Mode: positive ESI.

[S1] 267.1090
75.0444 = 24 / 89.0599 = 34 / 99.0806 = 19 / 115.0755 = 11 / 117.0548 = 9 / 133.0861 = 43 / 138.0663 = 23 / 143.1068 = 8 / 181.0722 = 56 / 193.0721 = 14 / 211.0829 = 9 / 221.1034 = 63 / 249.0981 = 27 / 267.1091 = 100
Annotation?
Likely 1-(3-carboxypropyl)-3,7-dimethylxanthine, Cn1cnc2c1c(=O)n(CCCC(=O)O)c(=O)n2C (C11H14N4O4, [M+H]+). Likely class: Imidazopyrimidines. (p = 0.75). Elutes at 223 s.
Peak formulas, by exact mass: 267.1091 = precursor; 249.0981 = C11H13N4O3+ loss of H2O; 221.1034 = C10H13N4O2+ loss of CH2O2; 211.0829 = C8H11N4O3+ loss of C3H4O; 193.0721 = C8H9N4O2+ (*Cn1c(=O)c2c(ncn2C)n(C)c1=O); 181.0722 = C7H9N4O2+ (*n1c(=O)c2c(ncn2C)n(C)c1=O); 143.1068 = C8H15O2+ loss of C3N4O2; 138.0663 = C6H8N3O+ loss of C5H7NO3; 117.0548 = C5H9O3+ loss of C6H6N4O; 115.0755 = C6H11O2+ loss of C5H4N4O2; 99.0806 = C6H11O+ loss of C5H4N4O3; 89.0599 = C4H9O2+ (*CCCC(=O)O); 75.0444 = C3H7O2+ loss of C8H8N4O2
Candidates for C11H14N4O4 [M+H]+, with the chance of each: 1-(3-carboxypropyl)-3,7-dimethylxanthine, Cn1cnc2c1c(=O)n(CCCC(=O)O)c(=O)n2C 0.75; something else 0.25

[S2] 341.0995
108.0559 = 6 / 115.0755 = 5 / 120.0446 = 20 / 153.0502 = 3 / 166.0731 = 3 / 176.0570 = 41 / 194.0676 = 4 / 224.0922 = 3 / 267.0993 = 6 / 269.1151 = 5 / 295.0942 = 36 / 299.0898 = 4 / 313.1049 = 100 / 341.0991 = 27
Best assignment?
[M+H]+ of C15H12N6O4; best candidate, uncertain: Nc1nc2ncc(CN(C=O)c3ccc(C(=O)O)cc3)nc2c(=O)[nH]1. (p = 0.55). Elutes at 190 s.
Peak formulas, by exact mass: 341.0991 = precursor; 313.1049 = C14H13N6O3+ loss of CO; 299.0898 = C13H11N6O3+ loss of C2H2O; 295.0942 = C14H11N6O2+ loss of CH2O2; 269.1151 = C13H13N6O+ loss of C2O3; 267.0993 = C13H11N6O+ loss of C2H2O3; 194.0676 = C7H8N5O2+ loss of C8H5NO2; 176.0570 = C7H6N5O+ loss of C8H7NO3; 120.0446 = C7H6NO+; 108.0559 = C5H6N3+
Candidates for C15H12N6O4 [M+H]+, with the chance of each: Nc1nc2ncc(CN(C=O)c3ccc(C(=O)O)cc3)nc2c(=O)[nH]1 0.55; Nc1nc2ncc(CNc3ccc(C(=O)C(=O)O)cc3)nc2c(=O)[nH]1 0.05; something else 0.40

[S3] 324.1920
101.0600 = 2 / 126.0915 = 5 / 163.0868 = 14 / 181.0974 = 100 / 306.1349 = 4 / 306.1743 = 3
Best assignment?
Ion formula probably C16H26N3O4+. This ion alone may not settle the call. (p = 0.73). Elutes at 247 s.
Peak formulas, by exact mass: 181.0974 = C9H13N2O2+ loss of C7H13NO2; 163.0868 = C9H11N2O+ loss of C7H15NO3; 126.0915 = C7H12NO+ loss of C9H14N2O3

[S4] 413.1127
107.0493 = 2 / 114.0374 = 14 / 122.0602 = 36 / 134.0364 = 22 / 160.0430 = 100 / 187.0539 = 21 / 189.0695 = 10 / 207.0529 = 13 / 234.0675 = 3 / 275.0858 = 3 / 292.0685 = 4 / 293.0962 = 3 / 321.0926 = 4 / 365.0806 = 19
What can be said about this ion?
Small ions: 122.0602 C7H8NO+. Tentative formulas, best first: C16H21N4O7S+, score 0.49. Elutes at 147 s.

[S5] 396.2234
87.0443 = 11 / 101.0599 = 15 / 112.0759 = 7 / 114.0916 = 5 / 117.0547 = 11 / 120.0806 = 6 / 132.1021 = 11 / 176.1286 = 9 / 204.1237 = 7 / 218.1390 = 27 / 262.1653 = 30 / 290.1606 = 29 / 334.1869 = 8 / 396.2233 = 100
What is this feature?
Ion formula probably C17H34NO9+. (p = 0.78). Elutes at 166 s.
Peak formulas, by exact mass: 396.2233 = precursor; 334.1869 = C15H28NO7+ loss of C2H6O2; 290.1606 = C13H24NO6+ loss of C4H10O3; 262.1653 = C12H24NO5+ loss of C5H10O4; 218.1390 = C10H20NO4+ loss of C7H14O5; 204.1237 = C9H18NO4+ loss of C8H16O5; 176.1286 = C8H18NO3+; 132.1021 = C6H14NO2+; 120.0806 = C8H10N+; 117.0547 = C5H9O3+; 114.0916 = C6H12NO+; 112.0759 = C6H10NO+; 101.0599 = C5H9O2+; 87.0443 = C4H7O2+

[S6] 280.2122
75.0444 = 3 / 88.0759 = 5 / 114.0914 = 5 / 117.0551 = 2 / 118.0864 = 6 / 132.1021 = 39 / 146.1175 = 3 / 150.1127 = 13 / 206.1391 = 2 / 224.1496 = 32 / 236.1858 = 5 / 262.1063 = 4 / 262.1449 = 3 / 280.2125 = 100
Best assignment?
Ion C13H30NO5+, likely [M+H]+ of C13H29NO5; structure open. (p = 0.81). Elutes at 161 s.
Peak formulas, by exact mass: 280.2125 = precursor; 236.1858 = C11H26NO4+ loss of C2H4O; 224.1496 = C9H22NO5+ loss of C4H8; 206.1391 = C9H20NO4+ loss of C4H10O; 150.1127 = C6H16NO3+ loss of C7H14O2; 146.1175 = C7H16NO2+ loss of C6H14O3; 132.1021 = C6H14NO2+ loss of C7H16O3; 118.0864 = C5H12NO2+ loss of C8H18O3; 117.0551 = C5H9O3+ loss of C8H21NO2; 114.0914 = C6H12NO+ loss of C7H18O4; 88.0759 = C4H10NO+ loss of C9H20O4; 75.0444 = C3H7O2+

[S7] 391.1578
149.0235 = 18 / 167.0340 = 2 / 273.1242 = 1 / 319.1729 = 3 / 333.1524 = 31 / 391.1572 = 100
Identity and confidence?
Ion C15H28NaO10+, likely [M+Na]+ of C15H28O10; structure open. This scan alone may not settle the call. (p = 0.70). Elutes at 253 s.
Peak formulas, by exact mass: 391.1572 = precursor; 333.1524 = C13H26NaO8+ loss of C2H2O2; 319.1729 = C13H28NaO7+ loss of C2O3; 167.0340 = C8H7O4+; 149.0235 = C8H5O3+
Candidates for C15H28O10 [M+Na]+, with the chance of each: COC(=O)COCCOCCOCCOCCOCCOCC(=O)O 0.28; something else 0.72

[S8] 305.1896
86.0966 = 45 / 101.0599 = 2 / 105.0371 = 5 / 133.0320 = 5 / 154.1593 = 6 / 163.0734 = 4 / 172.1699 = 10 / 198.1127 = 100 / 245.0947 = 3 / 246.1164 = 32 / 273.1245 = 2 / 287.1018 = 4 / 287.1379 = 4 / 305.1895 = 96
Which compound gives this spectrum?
Neutral losses: C3H9N to 246.1164. Small ions: 172.1699 C10H22NO+, 154.1593 C10H20N+, 86.0966 C5H12N+. Tentative formulas, best first: C14H29N2O3S+, score 0.30. Elutes at 236 s.

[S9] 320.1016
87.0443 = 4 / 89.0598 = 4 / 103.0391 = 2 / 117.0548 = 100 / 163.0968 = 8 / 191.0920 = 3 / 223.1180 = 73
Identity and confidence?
Tentative formulas, best first: C9H22NO9S+, score 0.85. Under C9H22NO9S+: fragment formulas: 223.1180 C9H19O6+, 163.0968 C7H15O4+, 117.0548 C5H9O3+. Elutes at 139 s.

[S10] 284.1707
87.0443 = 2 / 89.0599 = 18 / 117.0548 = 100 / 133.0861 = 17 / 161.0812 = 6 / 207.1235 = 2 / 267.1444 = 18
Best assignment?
[M+NH4]+ of C11H22O7; best candidate, uncertain: COC(=O)COCCOCCOCCOCCO. Likely class: Carboxylic acids and derivatives. (p = 0.69). Elutes at 169 s.
Peak formulas, by exact mass: 267.1444 = C11H23O7+ loss of NH3; 117.0548 = C5H9O3+ loss of C6H17NO4; 89.0599 = C4H9O2+ loss of C7H17NO5
Candidates for C11H22O7 [M+NH4]+, with the chance of each: COC(=O)COCCOCCOCCOCCO 0.69; something else 0.31

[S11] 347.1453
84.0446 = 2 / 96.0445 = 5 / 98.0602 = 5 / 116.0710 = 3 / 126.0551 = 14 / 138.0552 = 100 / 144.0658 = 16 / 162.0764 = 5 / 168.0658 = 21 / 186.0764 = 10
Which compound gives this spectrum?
[M+H-H2O]+ of C14H24N2O9; best candidate, uncertain: (NAM)-A, CC(=O)NC1C(O)OC(CO)C(O)C1OC(C)C(=O)NC(C)C(=O)O. Likely class: Organooxygen compounds. (p = 0.51). Elutes at 154 s.
Peak formulas, by exact mass: 186.0764 = C8H12NO4+ loss of C6H11NO4; 168.0658 = C8H10NO3+ loss of C6H13NO5; 162.0764 = C6H12NO4+ loss of C8H11NO4; 144.0658 = C6H10NO3+; 138.0552 = C7H8NO2+; 126.0551 = C6H8NO2+; 98.0602 = C5H8NO+; 96.0445 = C5H6NO+
Candidates for C14H24N2O9 [M+H-H2O]+, with the chance of each: (NAM)-A, CC(=O)NC1C(O)OC(CO)C(O)C1OC(C)C(=O)NC(C)C(=O)O 0.51; something else 0.49

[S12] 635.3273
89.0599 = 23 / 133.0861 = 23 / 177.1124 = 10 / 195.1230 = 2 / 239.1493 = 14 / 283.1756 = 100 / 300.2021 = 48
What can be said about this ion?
Small ions: 89.0599 C4H9O2+. Elutes at 145 s.

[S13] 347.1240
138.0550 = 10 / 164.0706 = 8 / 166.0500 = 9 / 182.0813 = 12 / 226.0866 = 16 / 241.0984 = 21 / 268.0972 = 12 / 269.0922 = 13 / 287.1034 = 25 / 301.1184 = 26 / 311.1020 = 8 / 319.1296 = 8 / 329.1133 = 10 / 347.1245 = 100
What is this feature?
Ion C17H19N2O6+, likely [M+H]+ of C17H18N2O6; structure open. (p = 0.80). Elutes at 250 s.
Peak formulas, by exact mass: 347.1245 = precursor; 329.1133 = C17H17N2O5+ loss of H2O; 319.1296 = C16H19N2O5+ loss of CO; 301.1184 = C16H17N2O4+ loss of CH2O2; 287.1034 = C15H15N2O4+ loss of C2H4O2; 269.0922 = C15H13N2O3+ loss of C2H6O3; 268.0972 = C16H14NO3+ loss of CH5NO3; 241.0984 = C14H13N2O2+ loss of C3H6O4; 226.0866 = C14H12NO2+ loss of C3H7NO4; 182.0813 = C9H12NO3+ loss of C8H7NO3; 166.0500 = C8H8NO3+ loss of C9H11NO3; 164.0706 = C9H10NO2+ loss of C8H9NO4; 138.0550 = C7H8NO2+

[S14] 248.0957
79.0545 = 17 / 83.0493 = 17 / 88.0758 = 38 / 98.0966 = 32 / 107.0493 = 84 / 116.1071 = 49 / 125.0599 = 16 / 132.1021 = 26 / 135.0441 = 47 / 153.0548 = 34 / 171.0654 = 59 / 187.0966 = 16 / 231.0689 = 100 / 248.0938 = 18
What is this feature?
Ion formula probably C10H18NO4S+. (p = 0.77). Elutes at 139 s.
Peak formulas, by exact mass: 248.0938 = precursor; 231.0689 = C10H15O4S+ loss of NH3; 187.0966 = C9H15O4+ loss of CH3NS; 171.0654 = C8H11O4+ loss of C2H7NS; 153.0548 = C8H9O3+ loss of C2H9NOS; 135.0441 = C8H7O2+ loss of C2H11NO2S; 125.0599 = C7H9O2+ loss of C3H9NO2S; 107.0493 = C7H7O+ loss of C3H11NO3S; 83.0493 = C5H7O+ loss of C5H11NO3S; 79.0545 = C6H7+ loss of C4H11NO4S

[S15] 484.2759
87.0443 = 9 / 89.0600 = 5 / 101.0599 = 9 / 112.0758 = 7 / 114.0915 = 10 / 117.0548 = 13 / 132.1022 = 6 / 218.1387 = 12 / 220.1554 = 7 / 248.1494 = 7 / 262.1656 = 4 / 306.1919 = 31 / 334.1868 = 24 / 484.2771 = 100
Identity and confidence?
Tentative formulas, best first: C21H42NO11+, score 0.88. Under C21H42NO11+: fragment formulas: 334.1868 C15H28NO7+, 306.1919 C14H28NO6+, 262.1656 C12H24NO5+, 248.1494 C11H22NO5+, 220.1554 C10H22NO4+, 218.1387 C10H20NO4+, 117.0548 C5H9O3+, 101.0599 C5H9O2+, 89.0600 C4H9O2+, 87.0443 C4H7O2+. Elutes at 214 s.

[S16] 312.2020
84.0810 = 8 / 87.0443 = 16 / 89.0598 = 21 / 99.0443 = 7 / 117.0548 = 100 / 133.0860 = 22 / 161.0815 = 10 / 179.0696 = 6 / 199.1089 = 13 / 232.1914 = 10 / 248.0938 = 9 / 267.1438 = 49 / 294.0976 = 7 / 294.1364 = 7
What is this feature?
Ion C13H30NO7+, likely [M+NH4]+ of C13H26O7; structure open. (p = 0.73). Elutes at 170 s.
Peak formulas, by exact mass: 267.1438 = C11H23O7+ loss of C2H7N; 232.1914 = C12H26NO3+ loss of CH4O4; 161.0815 = C7H13O4+ loss of C6H17NO3; 117.0548 = C5H9O3+ loss of C8H21NO4; 99.0443 = C5H7O2+; 89.0598 = C4H9O2+; 87.0443 = C4H7O2+

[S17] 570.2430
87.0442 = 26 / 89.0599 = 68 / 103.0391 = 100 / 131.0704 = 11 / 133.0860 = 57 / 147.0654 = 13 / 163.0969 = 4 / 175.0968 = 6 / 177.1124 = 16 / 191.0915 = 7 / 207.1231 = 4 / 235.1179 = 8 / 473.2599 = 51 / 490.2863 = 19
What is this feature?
Neutral losses: SO3 to 490.2863. Small ions: 147.0654 C6H11O4+, 131.0704 C6H11O3+, 103.0391 C4H7O3+, 89.0599 C4H9O2+, 87.0442 C4H7O2+. Tentative formulas, best first: C20H44NO15S+, score 0.18. Elutes at 227 s.

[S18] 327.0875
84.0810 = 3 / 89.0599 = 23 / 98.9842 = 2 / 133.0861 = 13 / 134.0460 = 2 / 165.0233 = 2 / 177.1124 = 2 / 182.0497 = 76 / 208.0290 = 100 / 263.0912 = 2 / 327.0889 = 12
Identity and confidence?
[M+H]+ of C11H14N6O4S; best candidate, uncertain: CSc1nc(NC(=O)NC(C(=O)O)C(C)O)c2[nH]cnc2n1. (p = 0.53). Elutes at 226 s.
Peak formulas, by exact mass: 327.0889 = precursor; 208.0290 = C7H6N5OS+ loss of C4H9NO3; 182.0497 = C6H8N5S+ loss of C5H7NO4; 89.0599 = C4H9O2+
Candidates for C11H14N6O4S [M+H]+, with the chance of each: CSc1nc(NC(=O)NC(C(=O)O)C(C)O)c2[nH]cnc2n1 0.53; something else 0.47

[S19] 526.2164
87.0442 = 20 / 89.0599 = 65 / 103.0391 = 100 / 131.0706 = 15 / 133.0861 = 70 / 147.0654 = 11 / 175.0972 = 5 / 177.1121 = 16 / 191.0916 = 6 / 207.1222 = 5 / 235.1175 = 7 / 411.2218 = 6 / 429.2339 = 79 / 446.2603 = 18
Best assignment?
Neutral losses: SO3 to 446.2603. Small ions: 147.0654 C6H11O4+, 131.0706 C6H11O3+, 103.0391 C4H7O3+, 89.0599 C4H9O2+, 87.0442 C4H7O2+. Elutes at 215 s.

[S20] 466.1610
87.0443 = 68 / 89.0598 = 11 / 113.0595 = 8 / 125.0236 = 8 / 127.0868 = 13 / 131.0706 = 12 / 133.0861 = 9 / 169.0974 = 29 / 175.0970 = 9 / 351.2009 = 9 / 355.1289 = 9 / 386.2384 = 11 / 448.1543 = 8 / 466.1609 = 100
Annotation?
Tentative formulas, best first: C24H24N3O7+, score 0.60. The first would be C24H23N3O7 as [M+H]+. Under C24H24N3O7+: peaks explained: 355.1289 C19H19N2O5+, 175.0970 C8H15O4+, 169.0974 C8H13N2O2+, 131.0706 C6H11O3+, 127.0868 C6H11N2O+, 125.0236 C6H5O3+, 113.0595 C6H9O2+, 87.0443 C4H7O2+. Elutes at 178 s.

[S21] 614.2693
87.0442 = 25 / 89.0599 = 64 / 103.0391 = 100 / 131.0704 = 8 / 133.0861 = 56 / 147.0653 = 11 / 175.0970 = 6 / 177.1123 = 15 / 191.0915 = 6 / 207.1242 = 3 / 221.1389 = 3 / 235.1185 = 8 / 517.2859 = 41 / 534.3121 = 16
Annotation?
Neutral losses: SO3 to 534.3121. Small ions: 147.0653 C6H11O4+, 131.0704 C6H11O3+, 103.0391 C4H7O3+, 89.0599 C4H9O2+, 87.0442 C4H7O2+. Tentative formulas, best first: C22H48NO16S+, score 0.16. Elutes at 240 s.

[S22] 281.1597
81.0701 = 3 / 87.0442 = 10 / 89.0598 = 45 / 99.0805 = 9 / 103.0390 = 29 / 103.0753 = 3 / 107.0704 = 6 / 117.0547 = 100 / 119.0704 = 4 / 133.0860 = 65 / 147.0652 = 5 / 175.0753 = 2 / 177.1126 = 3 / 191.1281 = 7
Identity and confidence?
Ion formula probably C12H25O7+. Possibly formed in the source. (p = 0.51). Elutes at 217 s.
Peak formulas, by exact mass: 191.1281 = C9H19O4+ loss of C3H6O3; 147.0652 = C6H11O4+ loss of C6H14O3; 117.0547 = C5H9O3+ loss of C7H16O4; 107.0704 = C4H11O3+ loss of C8H14O4; 103.0390 = C4H7O3+ loss of C8H18O4; 99.0805 = C6H11O+ loss of C6H14O6; 89.0598 = C4H9O2+ loss of C8H16O5; 87.0442 = C4H7O2+ loss of C8H18O5

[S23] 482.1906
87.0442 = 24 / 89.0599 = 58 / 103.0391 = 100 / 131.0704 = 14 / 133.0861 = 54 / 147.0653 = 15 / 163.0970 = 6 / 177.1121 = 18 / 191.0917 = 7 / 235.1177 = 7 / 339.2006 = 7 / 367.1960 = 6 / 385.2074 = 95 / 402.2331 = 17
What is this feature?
Tentative formulas, best first: C18H33N3O10P+, score 0.60. Under C18H33N3O10P+: fragment formulas: 235.1177 C10H19O6+, 191.0917 C8H15O5+, 177.1121 C8H17O4+, 163.0970 C7H15O4+, 147.0653 C6H11O4+, 131.0704 C6H11O3+, 103.0391 C4H7O3+, 89.0599 C4H9O2+, 87.0442 C4H7O2+. Elutes at 198 s.

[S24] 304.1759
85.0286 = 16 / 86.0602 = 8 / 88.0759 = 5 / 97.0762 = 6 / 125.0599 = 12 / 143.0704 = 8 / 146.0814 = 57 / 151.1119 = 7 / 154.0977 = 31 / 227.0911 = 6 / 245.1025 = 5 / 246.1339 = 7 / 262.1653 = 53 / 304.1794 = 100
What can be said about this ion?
Neutral losses: C2H2O to 262.1653. Small ions: 154.0977 C7H12N3O+, 151.1119 C10H15O+, 146.0814 C6H12NO3+, 143.0704 C7H11O3+, 125.0599 C7H9O2+, 97.0762 C5H9N2+, 88.0759 C4H10NO+, 86.0602 C4H8NO+, 85.0286 C4H5O2+. Elutes at 160 s.

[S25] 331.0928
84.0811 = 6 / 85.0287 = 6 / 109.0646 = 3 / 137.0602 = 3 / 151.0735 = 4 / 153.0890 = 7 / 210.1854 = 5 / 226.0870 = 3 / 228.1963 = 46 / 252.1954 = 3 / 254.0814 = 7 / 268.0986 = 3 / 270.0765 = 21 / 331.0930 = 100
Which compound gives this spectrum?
Ion formula probably C16H15N2O6+. Elutes at 253 s.

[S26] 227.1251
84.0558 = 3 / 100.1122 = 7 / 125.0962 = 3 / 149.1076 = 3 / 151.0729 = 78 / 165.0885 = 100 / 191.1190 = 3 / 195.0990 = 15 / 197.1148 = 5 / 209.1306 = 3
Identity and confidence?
Neutral losses: CH4O to 195.0990. Elutes at 178 s.

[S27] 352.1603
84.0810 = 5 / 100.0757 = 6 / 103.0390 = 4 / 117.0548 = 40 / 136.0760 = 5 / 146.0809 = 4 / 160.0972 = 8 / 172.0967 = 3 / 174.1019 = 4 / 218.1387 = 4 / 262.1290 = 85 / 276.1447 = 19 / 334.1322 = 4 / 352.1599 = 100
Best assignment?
Ion C14H26NO9+, likely [M+H]+ of C14H25NO9; structure open. Likely class: Carboxylic acids and derivatives. This scan alone may not settle the call. (p = 0.74). Elutes at 166 s.
Peak formulas, by exact mass: 352.1599 = precursor; 276.1447 = C12H22NO6+ loss of C2H4O3; 262.1290 = C11H20NO6+ loss of C3H6O3; 218.1387 = C10H20NO4+ loss of C4H6O5; 172.0967 = C8H14NO3+ loss of C6H12O6; 160.0972 = C7H14NO3+ loss of C7H12O6; 146.0809 = C6H12NO3+; 136.0760 = C8H10NO+; 117.0548 = C5H9O3+; 103.0390 = C4H7O3+; 100.0757 = C5H10NO+; 84.0810 = C5H10N+

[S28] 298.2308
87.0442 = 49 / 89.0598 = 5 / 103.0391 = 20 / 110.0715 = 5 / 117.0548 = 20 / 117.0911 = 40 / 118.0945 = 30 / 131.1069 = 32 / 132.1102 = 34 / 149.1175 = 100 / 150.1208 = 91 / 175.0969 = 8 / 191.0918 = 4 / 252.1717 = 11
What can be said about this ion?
Ion formula probably C14H33O6+. The selected precursor is its M+1 isotope peak. (p = 0.90). Elutes at 187 s.

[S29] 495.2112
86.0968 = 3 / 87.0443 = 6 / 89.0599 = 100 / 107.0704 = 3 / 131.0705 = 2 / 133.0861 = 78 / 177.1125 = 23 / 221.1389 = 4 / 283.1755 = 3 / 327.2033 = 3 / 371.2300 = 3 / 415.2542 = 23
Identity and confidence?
[M+H]+ of C18H38O13S; best candidate, uncertain: O=S(=O)(O)OCCOCCOCCOCCOCCOCCOCCOCCOCCO. Likely class: Organic sulfuric acids and derivatives. (p = 0.52). Elutes at 209 s.
Peak formulas, by exact mass: 415.2542 = C18H39O10+ loss of SO3; 177.1125 = C8H17O4+; 89.0599 = C4H9O2+; 87.0443 = C4H7O2+
Candidates for C18H38O13S [M+H]+, with the chance of each: O=S(=O)(O)OCCOCCOCCOCCOCCOCCOCCOCCOCCO 0.52; something else 0.48

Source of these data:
Source given for the study: environmental samples
Instrument: Q Exactive
Preparation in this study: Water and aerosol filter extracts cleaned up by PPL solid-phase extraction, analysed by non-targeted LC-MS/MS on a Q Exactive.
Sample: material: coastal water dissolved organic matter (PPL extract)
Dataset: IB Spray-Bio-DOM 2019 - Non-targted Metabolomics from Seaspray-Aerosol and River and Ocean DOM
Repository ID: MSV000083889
